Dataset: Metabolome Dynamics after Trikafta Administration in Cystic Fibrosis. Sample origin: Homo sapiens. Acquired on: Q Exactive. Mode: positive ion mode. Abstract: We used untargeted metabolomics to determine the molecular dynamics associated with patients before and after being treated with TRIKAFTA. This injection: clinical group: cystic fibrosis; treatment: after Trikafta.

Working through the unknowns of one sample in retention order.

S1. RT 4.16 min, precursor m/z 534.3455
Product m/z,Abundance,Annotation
89.0597,1000,C4H9O2+
133.0863,501,C6H13O3+
103.0391,486,C4H7O3+
177.1119,256,C8H17O4+
87.0443,193,C4H7O2+
534.3444,186,C23H52NO12+ (precursor)
463.3882,83,
455.6519,80,
313.3646,74,
408.4767,72,
79.9261,67,
52.9152,52,
Result: Likely formula C23H48O12 ([M+NH4]+, ion C23H52NO12+). Class: Organooxygen compounds.
Candidates for C23H48O12 [M+NH4]+, with the chance of each: COCCOCCOCCOCCOCCOCCOCCOCCOCCOCCOCCO, p=30%; CC(O)COCCOCCOCCOCCOCCOCCOCCOCCOCCOCCO, p=4%; something else, p=66%

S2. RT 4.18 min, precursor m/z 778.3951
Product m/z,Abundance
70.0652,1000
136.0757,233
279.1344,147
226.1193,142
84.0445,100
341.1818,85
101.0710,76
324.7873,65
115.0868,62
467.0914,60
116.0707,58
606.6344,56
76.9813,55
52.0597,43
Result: Low-mass fragments fit 136.0757 C8H10NO+, 116.0707 C5H10NO2+, 115.0868 C5H11N2O+, 101.0710 C4H9N2O+, 84.0445 C4H6NO+, 70.0652 C4H8N+. Commonly read as 136.0757 (tyrosine immonium), 70.0652 (proline immonium), though other structures fit. Formula: undetermined. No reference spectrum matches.

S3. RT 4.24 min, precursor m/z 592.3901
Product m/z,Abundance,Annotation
89.0597,1000,C4H9O2+
133.0859,891,C6H13O3+
177.1121,440,C8H17O4+
592.3893,328,C26H58NO13+ (precursor)
547.3322,300,C24H51O13+
87.0440,107,C4H7O2+
221.1388,66,C10H21O5+
131.0703,59,C6H11O3+
175.0961,35,
265.1644,33,
503.3033,31,
309.1908,30,
459.2794,27,
327.1992,21,
Result: Likely formula C26H54O13 ([M+NH4]+, ion C26H58NO13+). Class: Organooxygen compounds.
Candidates for C26H54O13 [M+NH4]+, with the chance of each: CCOCCOCCOCCOCCOCCOCCOCCOCCOCCOCCOCCOCCO, p=43%; OCCOCCOCCOCCOCCOCCCCOCCOCCOCCOCCOCCOCCO, p=5%; something else, p=52%

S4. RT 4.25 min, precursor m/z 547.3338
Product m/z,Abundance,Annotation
89.0597,1000,C4H9O2+ from *CCOCCO
133.0860,549,C6H13O3+ from *CCOCCOCCO
177.1122,205,C8H17O4+ from *CCOCCOCCOCCO
87.0442,112,C4H7O2+
131.0703,37,
221.1382,26,
Result: Likely dodecaethylene glycol, OCCOCCOCCOCCOCCOCCOCCOCCOCCOCCOCCOCCO (C24H50O13, [M+H]+). Class: Organooxygen compounds.
Candidates for C24H50O13 [M+H]+, with the chance of each: dodecaethylene glycol, OCCOCCOCCOCCOCCOCCOCCOCCOCCOCCOCCOCCO, p=84%; something else, p=16%

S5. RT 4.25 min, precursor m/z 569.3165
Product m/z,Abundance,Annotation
569.3148,1000,C24H50NaO13+ (precursor)
89.0598,268,C4H9O2+
133.0859,131,C6H13O3+
90.0632,105,
551.3458,63,
91.0641,55,
134.0892,51,
200.7780,40,
557.5056,37,
426.4530,36,
171.0053,35,
Result: Tentatively dodecaethylene glycol, OCCOCCOCCOCCOCCOCCOCCOCCOCCOCCOCCOCCO or a related isomer (C24H50O13, [M+Na]+). This ion alone may not settle the call.

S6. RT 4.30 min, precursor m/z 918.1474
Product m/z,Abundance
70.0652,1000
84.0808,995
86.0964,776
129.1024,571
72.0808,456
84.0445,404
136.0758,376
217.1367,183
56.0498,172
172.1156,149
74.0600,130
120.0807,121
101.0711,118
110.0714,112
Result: Low-mass fragments fit 136.0758 C8H10NO+, 129.1024 C6H13N2O+, 120.0807 C8H10N+, 110.0714 C5H8N3+, 101.0711 C4H9N2O+, 86.0964 C5H12N+, 84.0808 C5H10N+, 84.0445 C4H6NO+, 74.0600 C3H8NO+, 72.0808 C4H10N+, 70.0652 C4H8N+, 56.0498 C3H6N+. Commonly read as 136.0758 (tyrosine immonium), 86.0964 (leucine or isoleucine immonium), 84.0808 (lysine or pipecolate immonium), though other structures fit. Formula: undetermined. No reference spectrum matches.

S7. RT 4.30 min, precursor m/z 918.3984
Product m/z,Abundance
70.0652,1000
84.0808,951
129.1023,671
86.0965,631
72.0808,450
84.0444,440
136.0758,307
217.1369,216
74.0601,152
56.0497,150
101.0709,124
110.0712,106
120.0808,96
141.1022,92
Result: Low-mass fragments fit 141.1022 C7H13N2O+, 136.0758 C8H10NO+, 129.1023 C6H13N2O+, 120.0808 C8H10N+, 110.0712 C5H8N3+, 101.0709 C4H9N2O+, 86.0965 C5H12N+, 84.0808 C5H10N+, 84.0444 C4H6NO+, 74.0601 C3H8NO+, 72.0808 C4H10N+, 70.0652 C4H8N+, 56.0497 C3H6N+. Commonly read as 136.0758 (tyrosine immonium), 86.0965 (leucine or isoleucine immonium), 84.0808 (lysine or pipecolate immonium), though other structures fit. Formula: undetermined. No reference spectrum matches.

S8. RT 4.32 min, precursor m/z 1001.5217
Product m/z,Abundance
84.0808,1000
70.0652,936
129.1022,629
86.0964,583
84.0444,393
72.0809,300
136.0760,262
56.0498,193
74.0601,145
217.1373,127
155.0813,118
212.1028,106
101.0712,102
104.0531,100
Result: Low-mass fragments fit 155.0813 C7H11N2O2+, 136.0760 C8H10NO+, 129.1022 C6H13N2O+, 101.0712 C4H9N2O+, 86.0964 C5H12N+, 84.0808 C5H10N+, 84.0444 C4H6NO+, 74.0601 C3H8NO+, 72.0809 C4H10N+, 70.0652 C4H8N+, 56.0498 C3H6N+. Commonly read as 136.0760 (tyrosine immonium), 86.0964 (leucine or isoleucine immonium), 84.0808 (lysine or pipecolate immonium), though other structures fit. Formula: undetermined. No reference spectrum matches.

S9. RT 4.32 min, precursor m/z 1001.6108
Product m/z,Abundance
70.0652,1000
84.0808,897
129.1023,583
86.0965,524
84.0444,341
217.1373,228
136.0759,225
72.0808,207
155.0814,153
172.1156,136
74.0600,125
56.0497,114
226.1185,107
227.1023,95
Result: Low-mass fragments fit 155.0814 C7H11N2O2+, 136.0759 C8H10NO+, 129.1023 C6H13N2O+, 86.0965 C5H12N+, 84.0808 C5H10N+, 84.0444 C4H6NO+, 74.0600 C3H8NO+, 72.0808 C4H10N+, 70.0652 C4H8N+, 56.0497 C3H6N+. Commonly read as 136.0759 (tyrosine immonium), 86.0965 (leucine or isoleucine immonium), 84.0808 (lysine or pipecolate immonium), though other structures fit. Formula: undetermined. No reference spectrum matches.

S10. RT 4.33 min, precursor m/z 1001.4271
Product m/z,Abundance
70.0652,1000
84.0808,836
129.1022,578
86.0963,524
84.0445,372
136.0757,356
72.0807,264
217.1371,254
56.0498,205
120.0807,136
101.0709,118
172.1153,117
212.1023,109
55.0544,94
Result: Low-mass fragments fit 136.0757 C8H10NO+, 129.1022 C6H13N2O+, 120.0807 C8H10N+, 101.0709 C4H9N2O+, 86.0963 C5H12N+, 84.0808 C5H10N+, 84.0445 C4H6NO+, 72.0807 C4H10N+, 70.0652 C4H8N+, 56.0498 C3H6N+, 55.0544 C4H7+. Commonly read as 136.0757 (tyrosine immonium), 86.0963 (leucine or isoleucine immonium), 84.0808 (lysine or pipecolate immonium), though other structures fit. Formula: undetermined. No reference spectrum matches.

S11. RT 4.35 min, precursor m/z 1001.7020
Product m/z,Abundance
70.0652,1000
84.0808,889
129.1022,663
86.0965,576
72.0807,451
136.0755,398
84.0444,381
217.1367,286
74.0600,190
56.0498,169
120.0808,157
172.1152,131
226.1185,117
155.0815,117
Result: Low-mass fragments fit 155.0815 C7H11N2O2+, 136.0755 C8H10NO+, 129.1022 C6H13N2O+, 120.0808 C8H10N+, 86.0965 C5H12N+, 84.0808 C5H10N+, 84.0444 C4H6NO+, 74.0600 C3H8NO+, 72.0807 C4H10N+, 70.0652 C4H8N+, 56.0498 C3H6N+. Commonly read as 136.0755 (tyrosine immonium), 120.0808 (phenylalanine immonium), 86.0965 (leucine or isoleucine immonium), though other structures fit. Formula: undetermined. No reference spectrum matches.

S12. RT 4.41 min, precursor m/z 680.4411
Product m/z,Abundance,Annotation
89.0598,1000,C4H9O2+
133.0859,745,C6H13O3+
177.1124,268,C8H17O4+
680.4404,225,C30H66NO15+ (precursor)
635.3846,185,C28H59O15+
221.1378,97,C10H21O5+
87.0443,95,C4H7O2+
629.8441,62,
90.9362,44,
Result: Likely formula C30H62O15 ([M+NH4]+, ion C30H66NO15+). Class: Organooxygen compounds.
Candidates for C30H62O15 [M+NH4]+, with the chance of each: CCOCCOCCOCCOCCOCCOCCOCCOCCOCCOCCOCCOCCOCCOCCO, p=43%; OCCOCCOCCOCCOCCOCCOCCCCOCCOCCOCCOCCOCCOCCOCCO, p=17%; something else, p=40%

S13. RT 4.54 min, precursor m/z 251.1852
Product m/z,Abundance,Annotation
59.0494,1000,C3H7O+
117.0908,182,C6H13O2+
148.7157,66,
63.6575,60,
103.6121,58,
87.5143,55,
Result: Composition C12H27O5+; not identified further.
Candidates for C12H26O5 [M+H]+, with the chance of each: Tetrapropylene glycol, CC(O)COC(C)COC(C)COC(C)CO, p=13%; something else, p=87%

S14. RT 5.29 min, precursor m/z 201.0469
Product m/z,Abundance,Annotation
166.0779,1000,C13H10+•
201.0468,788,C13H10Cl+ (precursor)
165.0697,516,C13H9+
130.8638,64,
80.9633,55,
115.0377,55,
Result: Likely formula C13H9Cl ([M+H]+, ion C13H10Cl+).
Candidates, with the chance of each: ClC1=C2CC=CC=C2c2ccccc21 as [M+H]+, p=43%; 4-Chlorobenzhydrol, OC(c1ccccc1)c1ccc(Cl)cc1 as [M+H-H2O]+, p=17%; 8-chloro-2H-fluorene, Clc1cccc2c1=CC1=CCC=CC=21 as [M+H]+, p=7%; something else, p=33%

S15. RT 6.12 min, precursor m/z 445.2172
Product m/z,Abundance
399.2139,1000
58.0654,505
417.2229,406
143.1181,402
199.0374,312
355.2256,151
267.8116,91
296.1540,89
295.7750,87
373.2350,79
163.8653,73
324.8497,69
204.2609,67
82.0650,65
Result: Neutral losses: CO to 417.2229. Low-mass fragments fit 143.1181 C7H15N2O+, 82.0650 C5H8N+, 58.0654 C3H8N+. Formula: undetermined. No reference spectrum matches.

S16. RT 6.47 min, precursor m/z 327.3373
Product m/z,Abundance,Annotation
268.2636,1000,C17H34NO+
98.9841,620,
327.3369,177,C20H43N2O+ (precursor)
174.9920,147,
71.0859,77,C5H11+
182.8928,61,
57.0701,58,C4H9+
233.1391,57,
318.7840,55,
Result: Tentative composition C20H43N2O+.
Candidates for C20H43N2O [M]+, with the chance of each: trimethyl-[2-[methyl(tetradecanoyl)amino]ethyl]azanium, CCCCCCCCCCCCCC(=O)N(C)CC[N+](C)(C)C, p=16%; trimethyl-[3-(tetradecanoylamino)propyl]azanium, CCCCCCCCCCCCCC(=O)NCCC[N+](C)(C)C, p=7%; something else, p=77%

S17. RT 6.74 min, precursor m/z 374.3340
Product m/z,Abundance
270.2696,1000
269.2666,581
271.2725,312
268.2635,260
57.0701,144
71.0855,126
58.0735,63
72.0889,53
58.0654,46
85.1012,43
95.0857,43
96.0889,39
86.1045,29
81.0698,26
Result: Low-mass fragments fit 71.0855 C5H11+, 57.0701 C4H9+. Formula: undetermined. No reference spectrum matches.

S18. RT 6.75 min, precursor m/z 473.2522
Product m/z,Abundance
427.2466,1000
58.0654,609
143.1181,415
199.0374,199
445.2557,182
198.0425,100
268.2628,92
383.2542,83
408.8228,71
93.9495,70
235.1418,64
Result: Neutral losses: CO to 445.2557, CH2O2 to 427.2466. Low-mass fragments fit 143.1181 C7H15N2O+, 58.0654 C3H8N+. Formula: undetermined. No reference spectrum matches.

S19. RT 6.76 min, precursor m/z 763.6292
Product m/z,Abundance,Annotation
393.3080,1000,
335.3017,150,C16H39N4O3+
126.0524,140,C4H9NNaO2+
268.2637,132,C17H34NO+
290.2458,94,C17H33NNaO+
464.3627,66,
627.2566,62,
237.7993,57,
240.8457,56,
445.4219,53,
160.9309,52,
68.0677,46,
61.0740,45,
Result: Tentative composition C42H84N4NaO6+. Class: Carboxylic acids and derivatives.

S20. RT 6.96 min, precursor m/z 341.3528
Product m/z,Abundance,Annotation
296.2945,1000,C19H38NO+
341.3522,986,C21H45N2O+ (precursor)
57.0701,146,C4H9+
71.0855,101,C5H11+
86.0964,76,C5H12N+
58.0653,57,C3H8N+
85.1010,54,C6H13+
81.0699,46,C6H9+
95.0854,38,
109.1010,21,
Result: Tentatively N-[3-(dimethylamino)propyl]hexadecanamide, CCCCCCCCCCCCCCCC(=O)NCCCN(C)C or a related isomer (C21H44N2O, [M+H]+). Class: Fatty Acyls.
Candidates for C21H44N2O [M+H]+, with the chance of each: N-[3-(dimethylamino)propyl]hexadecanamide, CCCCCCCCCCCCCCCC(=O)NCCCN(C)C, p=66%; something else, p=34%

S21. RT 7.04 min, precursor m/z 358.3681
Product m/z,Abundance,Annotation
358.3674,1000,C22H48NO2+ (precursor)
72.0807,307,C4H10N+
76.9013,64,
160.8182,63,
134.1184,61,C6H16NO2+
204.9035,60,
258.9858,57,
307.0375,54,
57.0702,48,C4H9+
79.9104,48,
53.0189,43,
Result: Tentative composition C22H48NO2+.
Candidates, with the chance of each: 2-(2-hexadecoxyethoxy)-N,N-dimethylethanamine, CCCCCCCCCCCCCCCCOCCOCCN(C)C as [M+H]+, p=11%; behenic-acid, CCCCCCCCCCCCCCCCCCCCCC(=O)O as [M+NH4]+, p=5%; something else, p=84%

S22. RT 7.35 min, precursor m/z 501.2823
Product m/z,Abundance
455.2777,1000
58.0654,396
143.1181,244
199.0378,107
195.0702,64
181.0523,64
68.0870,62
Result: Neutral losses: CH2O2 to 455.2777. Low-mass fragments fit 143.1181 C7H15N2O+, 58.0654 C3H8N+. Formula candidates: C25H37N6O5+ 0.10. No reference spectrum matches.

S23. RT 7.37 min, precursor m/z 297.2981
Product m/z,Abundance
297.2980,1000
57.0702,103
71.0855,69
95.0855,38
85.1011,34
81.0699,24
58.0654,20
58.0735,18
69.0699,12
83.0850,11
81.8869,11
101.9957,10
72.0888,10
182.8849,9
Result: Low-mass fragments fit 95.0855 C7H11+, 85.1011 C6H13+, 83.0850 C6H11+, 81.0699 C6H9+, 71.0855 C5H11+, 69.0699 C5H9+, 58.0654 C3H8N+, 57.0702 C4H9+. Formula: undetermined. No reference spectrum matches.

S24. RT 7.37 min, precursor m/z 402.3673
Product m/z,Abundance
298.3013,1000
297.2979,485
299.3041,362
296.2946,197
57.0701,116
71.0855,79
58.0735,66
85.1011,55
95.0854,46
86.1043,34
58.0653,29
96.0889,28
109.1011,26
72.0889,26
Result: Low-mass fragments fit 85.1011 C6H13+, 71.0855 C5H11+, 57.0701 C4H9+. Formula: undetermined. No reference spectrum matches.

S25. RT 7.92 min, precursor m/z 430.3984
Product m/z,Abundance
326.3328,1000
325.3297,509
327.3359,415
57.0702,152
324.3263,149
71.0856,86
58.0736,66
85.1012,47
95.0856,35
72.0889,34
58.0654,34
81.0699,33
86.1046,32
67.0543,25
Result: Low-mass fragments fit 71.0856 C5H11+, 57.0702 C4H9+. Formula: undetermined. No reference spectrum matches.

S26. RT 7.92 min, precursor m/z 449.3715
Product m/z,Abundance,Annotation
449.3716,1000,C25H50N2NaO3+ (precursor)
126.0528,190,C4H9NNaO2+
391.3656,130,C23H48N2NaO+
346.3088,117,C21H41NNaO+
324.3257,76,C21H42NO+
147.1216,27,
388.8128,26,
372.6620,25,
272.0743,24,
139.9435,23,
57.0701,22,C4H9+
99.8620,20,
53.0088,18,
Result: Tentatively carboxymethyl-dimethyl-[3-(octadecanoylamino)propyl]azanium, CCCCCCCCCCCCCCCCCC(=O)NCCC[N+](C)(C)CC(=O)[O-] or a related isomer (C25H50N2O3, [M+Na]+).
Candidates for C25H50N2O3 [M+Na]+, with the chance of each: carboxymethyl-dimethyl-[3-(octadecanoylamino)propyl]azanium, CCCCCCCCCCCCCCCCCC(=O)NCCC[N+](C)(C)CC(=O)[O-], p=55%; something else, p=45%
